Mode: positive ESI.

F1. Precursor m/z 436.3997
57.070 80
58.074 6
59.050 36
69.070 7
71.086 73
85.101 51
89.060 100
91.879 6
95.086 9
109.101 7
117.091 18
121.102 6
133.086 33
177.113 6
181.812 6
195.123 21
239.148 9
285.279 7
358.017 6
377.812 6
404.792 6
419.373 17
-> Tentatively CCCCCCCCCCCCOCC(C)OCC(C)OCC(C)OCC(C)O or a related isomer (C24H50O5, [M+NH4]+). Likely class: Organooxygen compounds. (p = 0.53). Observed at 7.3 min.
Assigned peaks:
  419.373 C24H51O5+ (NH3 lost)
  195.123 C8H19O5+
  121.102 C9H13+
  117.091 C6H13O2+
  109.101 C8H13+
  95.086 C7H11+
  85.101 C6H13+
  71.086 C5H11+
  69.070 C5H9+
  59.050 C3H7O+
  57.070 C4H9+
Structure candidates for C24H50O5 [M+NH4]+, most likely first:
  CCCCCCCCCCCCOCC(C)OCC(C)OCC(C)OCC(C)O (0.53)
  2-[2-[2-(2-dodecoxypropoxy)propoxy]propoxy]propan-1-ol, CCCCCCCCCCCCOC(C)COC(C)COC(C)COC(C)CO (0.21)
  none of these (0.26)

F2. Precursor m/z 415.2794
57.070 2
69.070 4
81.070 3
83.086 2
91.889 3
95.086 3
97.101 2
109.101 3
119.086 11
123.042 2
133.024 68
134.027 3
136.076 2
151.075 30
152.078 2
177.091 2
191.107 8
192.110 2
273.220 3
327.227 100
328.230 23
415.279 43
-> Fragments with one fitting formula: 151.075 C9H11O2+, 119.086 C9H11+. Observed at 7.1 min.

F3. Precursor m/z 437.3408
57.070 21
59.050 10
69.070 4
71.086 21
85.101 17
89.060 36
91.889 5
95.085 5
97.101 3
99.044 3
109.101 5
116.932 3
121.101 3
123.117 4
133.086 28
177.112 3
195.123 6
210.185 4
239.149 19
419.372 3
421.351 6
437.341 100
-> Best ion formula, uncertain: C30H45O2+. A better scan would help confirm this. (p = 0.69). Observed at 7.3 min.
Assigned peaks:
  437.341 C30H45O2+ precursor
  123.117 C9H15+
  121.101 C9H13+
  109.101 C8H13+
  99.044 C5H7O2+
  97.101 C7H13+
  95.085 C7H11+
  85.101 C6H13+
  71.086 C5H11+
  69.070 C5H9+
  59.050 C3H7O+
  57.070 C4H9+
Structure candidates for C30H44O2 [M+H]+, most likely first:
  2-phytyl-1,4-naphthoquinone, CC(=CCC1=CC(=O)c2ccccc2C1=O)CCCC(C)CCCC(C)CCCC(C)C (0.27)
  none of these (0.73)

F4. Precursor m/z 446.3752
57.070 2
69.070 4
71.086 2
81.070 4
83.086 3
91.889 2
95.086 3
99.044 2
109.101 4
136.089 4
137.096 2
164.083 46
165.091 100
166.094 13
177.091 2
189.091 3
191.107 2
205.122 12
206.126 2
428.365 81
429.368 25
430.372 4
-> Candidate ion formulas, none certain: C27H48N3O2+ (score 0.57, explains 78%). If right, neutral C27H47N3O2, [M+H]+. Assuming C27H48N3O2+: assigned ions: 428.365 C27H46N3O+, 205.122 C13H17O2+, 165.091 C10H13O2+. Losses from the precursor: H2O to 428.365. Observed at 7.3 min.

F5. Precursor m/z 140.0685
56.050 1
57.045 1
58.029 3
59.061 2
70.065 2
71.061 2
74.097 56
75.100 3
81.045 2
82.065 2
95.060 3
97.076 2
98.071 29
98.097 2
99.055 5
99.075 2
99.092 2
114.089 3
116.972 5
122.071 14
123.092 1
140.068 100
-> Fragments with one fitting formula: 99.055 C4H7N2O+, 98.071 C4H8N3+, 58.029 C2H4NO+. Observed at 7.1 min.

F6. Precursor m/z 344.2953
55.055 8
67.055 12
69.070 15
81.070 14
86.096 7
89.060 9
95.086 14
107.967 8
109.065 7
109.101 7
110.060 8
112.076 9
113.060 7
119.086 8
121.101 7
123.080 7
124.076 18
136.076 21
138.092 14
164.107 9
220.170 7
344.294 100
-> Best ion formula, uncertain: C23H38NO+. A better scan would help confirm this. (p = 0.71). Observed at 7.3 min.
Assigned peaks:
  344.294 C23H38NO+ precursor
  220.170 C14H22NO+
  164.107 C10H14NO+
  138.092 C8H12NO+
  136.076 C8H10NO+
  124.076 C7H10NO+
  123.080 C8H11O+
  121.101 C9H13+
  119.086 C9H11+
  112.076 C6H10NO+
  110.060 C6H8NO+
  109.101 C8H13+
  109.065 C7H9O+
  95.086 C7H11+
  86.096 C5H12N+
  81.070 C6H9+
  69.070 C5H9+
  67.055 C5H7+
  55.055 C4H7+
Structure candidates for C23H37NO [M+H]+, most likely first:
  CC(C)C1CCC2C3C(C)CC4N(C)C(=O)C=CC4(C)C3CCC12C (0.12)
  CCCCC1(C)CC2NC(=O)C=CC2(C)C2CCC3(C)CCCC3C21 (0.07)
  CCCC1(C)CC2N(C)C(=O)C=CC2(C)C2CCC3(C)CCCC3C21 (0.05)
  CCCC1CCC2C3C(C)CC4N(C)C(=O)C=CC4(C)C3CCC12C (0.05)
  CC(C)CC1(C)CC2NC(=O)C=CC2(C)C2CCC3(C)CCCC3C21 (0.04)
  none of these (0.67)

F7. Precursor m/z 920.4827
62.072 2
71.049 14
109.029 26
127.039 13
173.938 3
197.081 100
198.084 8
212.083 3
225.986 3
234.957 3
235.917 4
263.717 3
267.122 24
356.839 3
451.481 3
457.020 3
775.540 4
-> Tentatively CC(C)C(=O)OCC1OC(OC2C(COC(=O)C(C)C)OC(OC(=O)C(C)C)C(OC(=O)C(C)C)C2OC(=O)C(C)C)C(OC(=O)C(C)C)C(OC(=O)C(C)C)C1OC(=O)C(C)C or a related isomer (C44H70O19, [M+NH4]+). (p = 0.51). Observed at 7.3 min.
Assigned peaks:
  267.122 C14H19O5+
  197.081 C10H13O4+
  127.039 C6H7O3+
  109.029 C6H5O2+
  71.049 C4H7O+
Structure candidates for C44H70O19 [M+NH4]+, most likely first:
  CC(C)C(=O)OCC1OC(OC2(COC(=O)C(C)C)OC(COC(=O)C(C)C)C(OC(=O)C(C)C)C2OC(=O)C(C)C)C(OC(=O)C(C)C)C(OC(=O)C(C)C)C1OC(=O)C(C)C (0.24)
  CC(C)C(=O)OCC1OC(OC2OC(COC(=O)C(C)C)C(OC(=O)C(C)C)C(OC(=O)C(C)C)C2OC(=O)C(C)C)C(OC(=O)C(C)C)C(OC(=O)C(C)C)C1OC(=O)C(C)C (0.11)
  CC(C)C(=O)OCC1OC(OC2C(COC(=O)C(C)C)OC(OC(=O)C(C)C)C(OC(=O)C(C)C)C2OC(=O)C(C)C)C(OC(=O)C(C)C)C(OC(=O)C(C)C)C1OC(=O)C(C)C (0.10)
  CCCC(=O)OCC1OC(OC2C(COC(=O)CCC)OC(OC(=O)CCC)C(OC(=O)CCC)C2OC(=O)CCC)C(OC(=O)CCC)C(OC(=O)CCC)C1OC(=O)CCC (0.06)
  CCCC(=O)OCC1OC(OC2(COC(=O)CCC)OC(COC(=O)CCC)C(OC(=O)CCC)C2OC(=O)CCC)C(OC(=O)CCC)C(OC(=O)CCC)C1OC(=O)CCC (0.06)
  none of these (0.43)

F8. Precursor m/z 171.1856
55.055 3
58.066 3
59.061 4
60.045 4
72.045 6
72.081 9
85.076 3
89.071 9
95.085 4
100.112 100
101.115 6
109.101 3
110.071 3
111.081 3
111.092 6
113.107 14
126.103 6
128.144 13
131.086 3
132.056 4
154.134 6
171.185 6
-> Likely formula C10H22N2 ([M+H]+, ion C10H23N2+). (p = 0.88). Observed at 7.2 min.
Assigned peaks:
  171.185 C10H23N2+ precursor
  128.144 C8H18N+ (C2H5N lost)
  113.107 C6H13N2+ (C4H10 lost)
  100.112 C6H14N+ (C4H9N lost)
  72.081 C4H10N+ (C6H13N lost)
  59.061 C2H7N2+

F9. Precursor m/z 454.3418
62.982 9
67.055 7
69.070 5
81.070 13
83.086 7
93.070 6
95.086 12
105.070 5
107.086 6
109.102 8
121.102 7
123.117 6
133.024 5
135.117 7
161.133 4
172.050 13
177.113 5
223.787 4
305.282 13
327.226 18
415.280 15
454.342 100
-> Fragments with one fitting formula: 161.133 C12H17+, 135.117 C10H15+, 123.117 C9H15+, 121.102 C9H13+, 109.102 C8H13+, 107.086 C8H11+, 105.070 C8H9+, 95.086 C7H11+, 93.070 C7H9+, 83.086 C6H11+, 81.070 C6H9+, 69.070 C5H9+, 67.055 C5H7+. Observed at 7.1 min.

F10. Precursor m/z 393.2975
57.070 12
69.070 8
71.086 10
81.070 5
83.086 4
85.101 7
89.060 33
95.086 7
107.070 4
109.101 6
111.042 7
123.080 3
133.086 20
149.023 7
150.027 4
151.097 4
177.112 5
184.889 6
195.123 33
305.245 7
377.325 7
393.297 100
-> Best ion formula, uncertain: C22H42NaO4+. (p = 0.80). Observed at 7.1 min.
Assigned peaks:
  393.297 C22H42NaO4+ precursor
  305.245 C18H34NaO2+ (C4H8O2 lost)
  151.097 C6H15O4+
  123.080 C8H11O+
  111.042 C4H8NaO2+
  109.101 C8H13+
  107.070 C4H11O3+
  95.086 C7H11+
  85.101 C6H13+
  83.086 C6H11+
  81.070 C6H9+
  71.086 C5H11+
  69.070 C5H9+
  57.070 C4H9+

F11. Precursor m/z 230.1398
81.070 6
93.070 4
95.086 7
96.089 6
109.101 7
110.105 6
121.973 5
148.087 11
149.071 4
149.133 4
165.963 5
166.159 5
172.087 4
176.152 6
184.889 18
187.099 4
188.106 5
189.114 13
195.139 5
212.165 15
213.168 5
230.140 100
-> Best ion formula, uncertain: C12H16N5+. This spectrum alone may not be enough to confirm it. Observed at 7.2 min.

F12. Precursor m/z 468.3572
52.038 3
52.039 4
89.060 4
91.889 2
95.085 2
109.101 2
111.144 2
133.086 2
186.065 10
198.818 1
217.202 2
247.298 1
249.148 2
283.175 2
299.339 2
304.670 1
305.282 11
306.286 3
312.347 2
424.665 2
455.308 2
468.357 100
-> Fragments with one fitting formula: 133.086 C6H13O3+, 109.101 C8H13+, 95.085 C7H11+, 89.060 C4H9O2+. Commonly read as 133.086 (polyethylene glycol unit), 89.060 (polyethylene glycol unit), though other structures fit. Observed at 7.3 min.

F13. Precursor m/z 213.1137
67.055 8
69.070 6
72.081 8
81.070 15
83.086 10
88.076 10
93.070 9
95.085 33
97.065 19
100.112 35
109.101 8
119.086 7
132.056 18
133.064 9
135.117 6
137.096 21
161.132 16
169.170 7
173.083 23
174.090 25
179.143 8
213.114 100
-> Fragments with one fitting formula: 173.083 C9H9N4+, 137.096 C9H13O+, 135.117 C10H15+, 132.056 C7H6N3+, 119.086 C9H11+, 109.101 C8H13+, 100.112 C6H14N+, 97.065 C6H9O+, 95.085 C7H11+, 93.070 C7H9+, 83.086 C6H11+, 81.070 C6H9+, 72.081 C4H10N+, 69.070 C5H9+, 67.055 C5H7+. Observed at 7.3 min.

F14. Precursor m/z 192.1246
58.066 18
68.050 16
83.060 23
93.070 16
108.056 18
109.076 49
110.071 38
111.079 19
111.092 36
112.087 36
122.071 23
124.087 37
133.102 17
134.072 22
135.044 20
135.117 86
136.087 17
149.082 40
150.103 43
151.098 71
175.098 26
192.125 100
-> Best ion formula, uncertain: C9H14N5+. (p = 0.88). Observed at 7.1 min.
Assigned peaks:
  192.125 C9H14N5+ precursor
  175.098 C9H11N4+ (NH3 lost)
  151.098 C7H11N4+ (C2H3N lost)
  150.103 C8H12N3+ (CH2N2 lost)
  149.082 C7H9N4+ (C2H5N lost)
  136.087 C7H10N3+ (C2H4N2 lost)
  134.072 C7H8N3+ (C2H6N2 lost)
  124.087 C6H10N3+ (C3H4N2 lost)
  122.071 C6H8N3+ (C3H6N2 lost)
  112.087 C5H10N3+ (C4H4N2 lost)
  111.092 C6H11N2+ (C3H3N3 lost)
  110.071 C5H8N3+ (C4H6N2 lost)
  109.076 C6H9N2+ (C3H5N3 lost)
  108.056 C5H6N3+ (C4H8N2 lost)
  83.060 C4H7N2+
  68.050 C4H6N+
  58.066 C3H8N+

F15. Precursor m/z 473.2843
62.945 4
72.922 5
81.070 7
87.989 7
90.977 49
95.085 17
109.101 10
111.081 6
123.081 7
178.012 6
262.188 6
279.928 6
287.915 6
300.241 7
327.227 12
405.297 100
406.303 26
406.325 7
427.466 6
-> Losses from the precursor: C6H10O4 to 327.227. Fragments with one fitting formula: 123.081 C8H11O+, 111.081 C7H11O+, 109.101 C8H13+, 95.085 C7H11+, 81.070 C6H9+. Observed at 7.1 min.

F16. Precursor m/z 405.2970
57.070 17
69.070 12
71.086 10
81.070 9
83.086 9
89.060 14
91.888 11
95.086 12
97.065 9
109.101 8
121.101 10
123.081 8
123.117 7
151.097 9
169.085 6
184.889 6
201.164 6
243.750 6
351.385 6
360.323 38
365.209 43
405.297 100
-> Best ion formula, uncertain: C23H42NaO4+. Another ion of the same compound would help confirm this. (p = 0.80). Observed at 7.1 min.
Assigned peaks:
  405.297 C23H42NaO4+ precursor
  201.164 C15H21+
  169.085 C9H13O3+
  151.097 C6H15O4+
  123.117 C9H15+
  123.081 C8H11O+
  121.101 C9H13+
  109.101 C8H13+
  97.065 C6H9O+
  95.086 C7H11+
  83.086 C6H11+
  81.070 C6H9+
  71.086 C5H11+
  69.070 C5H9+
  57.070 C4H9+

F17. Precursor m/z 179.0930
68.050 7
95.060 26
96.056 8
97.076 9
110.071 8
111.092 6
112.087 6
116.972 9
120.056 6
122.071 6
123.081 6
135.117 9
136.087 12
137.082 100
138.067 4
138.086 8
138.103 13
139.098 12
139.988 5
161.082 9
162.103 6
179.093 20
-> Likely formula C8H10N4O ([M+H]+, ion C8H11N4O+). (p = 0.84). Observed at 7.2 min.
Assigned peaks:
  179.093 C8H11N4O+ precursor
  161.082 C8H9N4+ (H2O lost)
  138.067 C6H8N3O+ (C2H3N lost)
  137.082 C6H9N4+ (C2H2O lost)
  136.087 C7H10N3+ (HNCO lost)
  122.071 C6H8N3+ (C2H3NO lost)
  120.056 C6H6N3+ (C2H5NO lost)
  112.087 C5H10N3+ (C3HNO lost)
  111.092 C6H11N2+ (C2N2O lost)
  110.071 C5H8N3+ (C3H3NO lost)
  97.076 C5H9N2+ (C3H2N2O lost)
  96.056 C4H6N3+ (C4H5NO lost)
  95.060 C5H7N2+ (C3H4N2O lost)
  68.050 C4H6N+

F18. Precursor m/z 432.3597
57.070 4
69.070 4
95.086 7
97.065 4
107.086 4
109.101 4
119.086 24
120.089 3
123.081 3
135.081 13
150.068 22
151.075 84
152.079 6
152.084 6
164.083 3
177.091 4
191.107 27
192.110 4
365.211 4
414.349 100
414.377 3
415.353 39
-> Losses from the precursor: H2O to 414.349. Fragments with one fitting formula: 151.075 C9H11O2+, 135.081 C9H11O+, 119.086 C9H11+, 95.086 C7H11+. Observed at 7.1 min.

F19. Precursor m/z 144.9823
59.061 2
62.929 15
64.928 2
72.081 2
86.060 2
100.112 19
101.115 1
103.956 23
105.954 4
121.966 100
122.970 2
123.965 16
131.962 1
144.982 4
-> Reads as inorganic or metal-containing ion. (p = 0.80). Observed at 7.2 min.

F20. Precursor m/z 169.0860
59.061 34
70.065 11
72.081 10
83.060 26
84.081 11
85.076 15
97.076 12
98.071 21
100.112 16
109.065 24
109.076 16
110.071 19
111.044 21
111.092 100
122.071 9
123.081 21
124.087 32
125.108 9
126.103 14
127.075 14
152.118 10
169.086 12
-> Losses from the precursor: C2H2O to 127.075, CH2O2 to 123.081, C2H4O2 to 109.065. Fragments with one fitting formula: 127.075 C7H11O2+, 124.087 C6H10N3+, 123.081 C8H11O+, 122.071 C6H8N3+, 111.092 C6H11N2+, 111.044 C6H7O2+, 110.071 C5H8N3+, 109.076 C6H9N2+, 109.065 C7H9O+, 98.071 C4H8N3+, 97.076 C5H9N2+, 59.061 C2H7N2+. Commonly read as 110.071 (histidine immonium), though other structures fit. Observed at 7.2 min.

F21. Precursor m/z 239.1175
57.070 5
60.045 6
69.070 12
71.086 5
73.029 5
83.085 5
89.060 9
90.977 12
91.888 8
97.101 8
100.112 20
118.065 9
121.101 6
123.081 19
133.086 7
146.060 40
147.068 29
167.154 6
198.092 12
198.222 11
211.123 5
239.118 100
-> Likely formula C15H14N2O ([M+H]+, ion C15H15N2O+). A better scan would help confirm this. (p = 0.70). Observed at 7.3 min.
Assigned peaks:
  239.118 C15H15N2O+ precursor
  211.123 C14H15N2+ (CO lost)
  198.092 C13H12NO+ (C2H3N lost)
  147.068 C9H9NO+•
  146.060 C9H8NO+ (C6H7N lost)
  123.081 C8H11O+
  118.065 C8H8N+
  69.070 C5H9+
  60.045 C2H6NO+
  57.070 C4H9+

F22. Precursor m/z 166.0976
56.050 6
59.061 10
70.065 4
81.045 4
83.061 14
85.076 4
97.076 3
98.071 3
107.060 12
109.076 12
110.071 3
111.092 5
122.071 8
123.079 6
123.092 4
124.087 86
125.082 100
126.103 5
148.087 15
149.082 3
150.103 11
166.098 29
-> Likely formula C8H11N3O ([M+H]+, ion C8H12N3O+). (p = 0.87). Observed at 7.1 min.
Assigned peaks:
  166.098 C8H12N3O+ precursor
  148.087 C8H10N3+ (H2O lost)
  124.087 C6H10N3+ (C2H2O lost)
  122.071 C6H8N3+ (C2H4O lost)
  111.092 C6H11N2+ (C2HNO lost)
  109.076 C6H9N2+ (C2H3NO lost)
  107.060 C6H7N2+ (C2H5NO lost)
  83.061 C4H7N2+ (C4H5NO lost)
  70.065 C4H8N+ (C4H4N2O lost)
  59.061 C2H7N2+
  56.050 C3H6N+
Structure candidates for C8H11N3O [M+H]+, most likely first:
  N-(2,5-dimethylpyrimidin-4-yl)acetamide, CC(=O)Nc1nc(C)ncc1C (in silico) (0.09)
  CC(=O)Nc1cnc(C)nc1C (in silico) (0.04)
  CC(=O)Nc1nc(C)cnc1C (in silico) (0.04)
  none of these (0.83)

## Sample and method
Species: Homo sapiens
Acquired on: Q Exactive
Sample: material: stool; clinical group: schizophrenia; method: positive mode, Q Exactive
Dataset: Schizophrenia and aging study
